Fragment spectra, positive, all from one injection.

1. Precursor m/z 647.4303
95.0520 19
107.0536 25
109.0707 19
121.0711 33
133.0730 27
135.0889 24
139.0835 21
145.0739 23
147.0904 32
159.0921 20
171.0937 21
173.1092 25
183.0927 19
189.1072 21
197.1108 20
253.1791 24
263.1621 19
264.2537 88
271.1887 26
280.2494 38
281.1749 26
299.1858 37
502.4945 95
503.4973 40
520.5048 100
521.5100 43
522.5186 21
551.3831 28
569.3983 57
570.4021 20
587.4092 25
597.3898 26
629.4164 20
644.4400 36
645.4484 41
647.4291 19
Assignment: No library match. No formula scored well. Neutral losses: C2H4O2 to 587.4092. RT 424 s.

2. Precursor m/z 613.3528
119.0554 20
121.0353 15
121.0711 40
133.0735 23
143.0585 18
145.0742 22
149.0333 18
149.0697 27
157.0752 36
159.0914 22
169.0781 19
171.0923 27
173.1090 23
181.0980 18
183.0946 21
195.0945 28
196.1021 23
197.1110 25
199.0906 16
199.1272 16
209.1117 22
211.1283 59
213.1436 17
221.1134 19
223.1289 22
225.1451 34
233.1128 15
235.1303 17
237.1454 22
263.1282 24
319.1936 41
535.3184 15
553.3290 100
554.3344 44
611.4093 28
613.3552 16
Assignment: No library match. No formula scored well. Neutral losses: C2H4O2 to 553.3290. Small ions: 171.0923 C11H11N2+. RT 435 s.

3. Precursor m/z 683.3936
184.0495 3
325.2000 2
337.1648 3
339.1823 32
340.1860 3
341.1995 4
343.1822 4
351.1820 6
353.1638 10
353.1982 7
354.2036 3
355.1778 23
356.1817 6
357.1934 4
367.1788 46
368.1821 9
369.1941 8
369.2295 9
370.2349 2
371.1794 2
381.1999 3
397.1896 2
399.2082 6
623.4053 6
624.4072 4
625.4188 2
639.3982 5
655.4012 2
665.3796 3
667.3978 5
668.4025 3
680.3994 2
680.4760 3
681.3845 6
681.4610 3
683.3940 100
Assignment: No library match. Formula candidates: C38H55N2O9+ 0.20. RT 435 s.

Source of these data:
Organism: Sarcophyton glaucum
MS platform: maXis
Preparation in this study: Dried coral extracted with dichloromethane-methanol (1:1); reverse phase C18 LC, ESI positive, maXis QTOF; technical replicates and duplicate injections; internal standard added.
Strain: S. glaucum clade F
Method: C18 reverse phase, ESI positive, maXis
Setting: Wonder Channel
Material: soft coral crude extract
Latitude and longitude as deposited: 7.18 N, 134.36 E
Extract: dichloromethane-methanol (1:1)
Study: Sarcophyton coral samples from Palau
